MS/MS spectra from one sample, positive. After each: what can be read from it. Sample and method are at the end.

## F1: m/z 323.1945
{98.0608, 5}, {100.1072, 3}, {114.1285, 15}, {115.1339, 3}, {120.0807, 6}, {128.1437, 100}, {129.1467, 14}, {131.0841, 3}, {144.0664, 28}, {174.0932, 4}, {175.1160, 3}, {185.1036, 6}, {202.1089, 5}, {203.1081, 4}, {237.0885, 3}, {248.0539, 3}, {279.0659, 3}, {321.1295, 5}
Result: Low-mass fragments fit 144.0664 C6H10NO3+, 128.1437 C8H18N+, 120.0807 C8H10N+, 114.1285 C7H16N+. Tentative formulas, best first: C17H27N2O4+, score 0.10. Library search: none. RT 3.3 min.

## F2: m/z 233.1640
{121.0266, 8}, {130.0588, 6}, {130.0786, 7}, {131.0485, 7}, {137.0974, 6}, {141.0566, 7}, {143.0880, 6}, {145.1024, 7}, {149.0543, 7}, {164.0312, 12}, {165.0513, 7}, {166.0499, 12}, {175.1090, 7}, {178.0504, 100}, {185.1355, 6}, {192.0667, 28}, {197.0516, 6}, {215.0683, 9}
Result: Best ion formula, uncertain: C14H21N2O+. May be an in-source fragment. Some main peaks are unassigned, so the spectrum may be mixed. RT 3.5 min.

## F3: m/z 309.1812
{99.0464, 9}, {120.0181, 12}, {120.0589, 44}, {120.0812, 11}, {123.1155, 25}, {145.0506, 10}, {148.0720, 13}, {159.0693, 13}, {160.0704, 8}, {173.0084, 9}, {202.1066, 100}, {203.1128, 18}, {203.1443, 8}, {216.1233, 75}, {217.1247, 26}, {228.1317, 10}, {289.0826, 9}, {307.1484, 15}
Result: Low-mass fragments fit 120.0812 C8H10N+. No formula scored well. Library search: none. RT 3.3 min.

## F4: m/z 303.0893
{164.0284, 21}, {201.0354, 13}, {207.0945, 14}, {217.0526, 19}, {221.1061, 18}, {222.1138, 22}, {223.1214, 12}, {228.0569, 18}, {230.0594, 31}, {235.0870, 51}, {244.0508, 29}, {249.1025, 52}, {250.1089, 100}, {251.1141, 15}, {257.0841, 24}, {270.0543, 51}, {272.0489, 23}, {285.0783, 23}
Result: Neutral losses: CH5N to 272.0489, CH2O2 to 257.0841. No formula scored well. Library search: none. RT 3.3 min.

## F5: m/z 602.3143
{114.1246, 8}, {178.0507, 25} <C9H8NO3+>, {203.0740, 5} <C15H9N+•>, {205.0799, 5} <C5H14N2NaO5+>, {206.0428, 19} <C8H9NNaO4+>, {218.1006, 7}, {221.0879, 6} <C6H13N4O5+>, {245.0819, 5}, {246.0976, 6}, {258.0522, 5}, {267.1473, 6} <C15H20N2NaO+>, {303.1329, 6}, {393.0457, 6}, {515.1802, 5}, {558.0179, 8}, {567.3616, 5}, {574.3253, 8} <C27H45N5NaO7+>, {602.3170, 100} <precursor>
Result: [M+Na]+ of C28H45N5O8; a weak lead is Destruxin E2, CC(C)C1NC(=O)C2CCCN2C(=O)C(CC2CO2)OC(=O)CCNC(=O)C(C)N(C)C(=O)C(C(C)C)N(C)C1=O or something close to it. This ion alone may not settle the call. (p = 0.59). RT 4.0 min.

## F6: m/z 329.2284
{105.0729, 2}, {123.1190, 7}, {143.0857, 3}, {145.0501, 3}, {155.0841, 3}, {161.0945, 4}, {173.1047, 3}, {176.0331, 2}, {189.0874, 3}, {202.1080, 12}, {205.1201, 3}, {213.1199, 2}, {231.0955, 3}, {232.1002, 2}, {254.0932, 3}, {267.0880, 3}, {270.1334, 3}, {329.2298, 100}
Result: Low-mass fragments fit 143.0857 C11H11+. No formula scored well. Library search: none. RT 3.7 min.

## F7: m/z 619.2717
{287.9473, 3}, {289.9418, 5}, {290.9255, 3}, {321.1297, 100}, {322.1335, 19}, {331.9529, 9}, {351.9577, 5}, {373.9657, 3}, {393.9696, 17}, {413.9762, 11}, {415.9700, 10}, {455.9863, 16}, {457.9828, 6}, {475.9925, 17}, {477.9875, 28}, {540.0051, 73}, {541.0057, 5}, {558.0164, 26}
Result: Best ion formula, uncertain: C30H44NaO12+. This ion alone may not settle the call. Some main peaks are unassigned, so the spectrum may be mixed. RT 3.2 min.

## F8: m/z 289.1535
{107.0520, 17}, {118.0704, 5}, {119.0879, 8}, {120.0804, 7} <C8H10N+>, {123.1214, 11}, {131.0892, 7}, {136.0761, 8} <C8H10NO+>, {147.0805, 13} <C10H11O+>, {147.1174, 8} <C11H15+>, {173.1314, 9}, {175.1121, 100} <C12H15O+>, {175.1516, 7}, {176.1181, 9}, {185.1316, 6}, {187.0686, 7}, {202.1103, 19} <C12H14N2O+•>, {203.1160, 6}, {245.1541, 8}
Result: Ion C16H21N2O3+, likely [M+H]+ of C16H20N2O3; structure open. (p = 0.82). RT 3.9 min.

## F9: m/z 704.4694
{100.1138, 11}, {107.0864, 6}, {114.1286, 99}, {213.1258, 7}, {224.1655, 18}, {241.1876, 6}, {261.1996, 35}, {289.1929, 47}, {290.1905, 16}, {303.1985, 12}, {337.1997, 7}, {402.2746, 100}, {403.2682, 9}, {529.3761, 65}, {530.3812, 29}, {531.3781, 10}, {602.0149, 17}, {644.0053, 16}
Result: Low-mass fragments fit 114.1286 C7H16N+, 107.0864 C8H11+. No formula scored well. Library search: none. RT 3.9 min.

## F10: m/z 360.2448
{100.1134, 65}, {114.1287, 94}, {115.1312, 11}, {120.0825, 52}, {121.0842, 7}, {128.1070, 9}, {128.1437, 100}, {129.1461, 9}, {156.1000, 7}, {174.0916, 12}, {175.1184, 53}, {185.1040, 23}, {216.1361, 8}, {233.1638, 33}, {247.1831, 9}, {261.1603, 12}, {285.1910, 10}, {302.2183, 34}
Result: Low-mass fragments fit 128.1437 C8H18N+, 114.1287 C7H16N+. No formula scored well. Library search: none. RT 3.7 min.

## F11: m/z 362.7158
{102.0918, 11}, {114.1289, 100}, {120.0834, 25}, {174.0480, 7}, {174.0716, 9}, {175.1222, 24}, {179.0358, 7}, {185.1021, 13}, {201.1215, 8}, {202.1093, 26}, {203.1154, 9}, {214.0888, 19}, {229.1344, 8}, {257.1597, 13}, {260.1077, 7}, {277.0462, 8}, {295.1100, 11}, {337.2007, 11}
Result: Low-mass fragments fit 102.0918 C5H12NO+. No formula scored well. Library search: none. RT 3.0 min.

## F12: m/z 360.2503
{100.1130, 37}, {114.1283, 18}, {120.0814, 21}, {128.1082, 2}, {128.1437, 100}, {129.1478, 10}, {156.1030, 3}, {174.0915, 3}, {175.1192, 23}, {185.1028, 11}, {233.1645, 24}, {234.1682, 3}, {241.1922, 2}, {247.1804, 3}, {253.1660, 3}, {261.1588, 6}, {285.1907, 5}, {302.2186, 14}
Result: Low-mass fragments fit 128.1437 C8H18N+, 120.0814 C8H10N+, 114.1283 C7H16N+, 100.1130 C6H14N+. Often a marker: 120.0814 (phenylalanine immonium); isomers are possible. No formula scored well. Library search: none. RT 3.6 min.

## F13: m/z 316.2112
{101.0238, 6} <C4H5O3+>, {102.0918, 26} <C5H12NO+>, {115.0425, 7}, {123.1190, 9}, {128.1091, 8}, {159.0596, 20}, {176.0919, 8} <C7H14NO4+>, {178.0966, 6}, {187.0692, 7}, {194.0952, 6}, {216.1226, 100} <C10H18NO4+>, {217.1243, 7}, {219.0995, 6}, {222.0554, 6}, {243.1119, 7}, {246.1205, 7}, {260.0546, 8}, {260.1443, 9}
Result: Ion C16H30NO5+, likely [M+H]+ of C16H29NO5; structure open. (p = 0.82). RT 1.5 min.
Structure candidates for C16H29NO5 [M+H]+, most likely first: COC(=O)CCC(=O)OCCN1C(C)(C)CC(O)CC1(C)C: 0.38; C=C(CC(=O)OC)OOCCN1C(C)(C)CC(O)CC1(C)C: 0.15; something else: 0.47

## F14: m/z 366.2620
{100.1137, 16}, {114.1291, 9}, {120.0808, 11} <C8H10N+>, {128.1437, 100} <C8H18N+>, {129.1479, 9}, {135.0811, 7} <C9H11O+>, {175.1202, 25}, {184.1347, 6}, {185.1062, 16}, {213.1944, 6}, {247.1821, 14}, {259.0826, 5}, {275.1725, 10}, {283.1685, 6}, {285.1884, 10}, {301.1786, 5}, {302.2166, 14}, {303.1994, 5}
Result: Best ion formula, uncertain: C21H36NO4+. A better scan would help confirm this. (p = 0.69). RT 3.8 min.

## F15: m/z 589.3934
{114.1292, 100}, {175.0734, 18} <C7H7N6+>, {189.1275, 19} <C13H17O+>, {199.1127, 16} <C14H15O+>, {203.0711, 16} <C12H11O3+>, {217.0694, 17}, {217.1208, 36} <C10H13N6+>, {221.0801, 67}, {245.1161, 30}, {254.1731, 16} <C12H22N4O2+•>, {263.1263, 21} <C11H15N6O2+>, {271.2004, 52}, {284.1588, 21}, {303.1193, 44}, {304.1246, 32} <C10H18N5O6+>, {305.1278, 40}, {306.1273, 18} <C23H16N+>, {311.0515, 62}
Result: Ion C27H53N6O8+, likely [M+H]+ of C27H52N6O8; structure open. A better scan would help confirm this. (p = 0.76). RT 4.2 min.

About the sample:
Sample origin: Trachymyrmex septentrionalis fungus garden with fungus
MS platform: maXis
Material: fungus garden
Extract: dichloromethane-methanol 2:1
Strain: JKS1884
Method: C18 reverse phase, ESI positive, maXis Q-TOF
Data set: 3D Trachymyrmex septentrionalis fungus garden colonized with JKS1884 - deconstruction
